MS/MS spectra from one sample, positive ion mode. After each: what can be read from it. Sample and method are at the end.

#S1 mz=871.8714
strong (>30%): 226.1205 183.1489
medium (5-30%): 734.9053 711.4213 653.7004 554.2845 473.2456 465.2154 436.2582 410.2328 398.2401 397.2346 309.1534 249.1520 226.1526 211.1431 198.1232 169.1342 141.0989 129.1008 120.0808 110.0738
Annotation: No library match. Formula: undetermined. Fragments with one fitting formula: 169.1342 C9H17N2O+, 120.0808 C8H10N+. RT = 322 s

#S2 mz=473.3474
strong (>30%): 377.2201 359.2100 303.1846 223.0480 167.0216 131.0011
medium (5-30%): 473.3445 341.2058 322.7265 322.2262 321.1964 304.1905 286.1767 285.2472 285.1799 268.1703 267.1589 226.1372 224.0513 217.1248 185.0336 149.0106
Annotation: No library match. Formula: undetermined. RT = 434 s

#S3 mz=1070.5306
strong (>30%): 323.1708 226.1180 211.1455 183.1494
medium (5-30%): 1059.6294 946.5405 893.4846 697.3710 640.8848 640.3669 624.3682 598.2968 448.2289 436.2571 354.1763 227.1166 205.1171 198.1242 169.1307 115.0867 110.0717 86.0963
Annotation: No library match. Formula: undetermined. Fragments with one fitting formula: 115.0867 C5H11N2O+, 86.0963 C5H12N+. RT = 324 s

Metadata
Sample origin: Homo sapiens
Instrument: maXis
Method: positive ESI, C18 RP-UPLC, maXis Impact, 10 uL injection
Extract: methanol-water (4:1)
Clinical group: healthy
Material: breast milk
Repository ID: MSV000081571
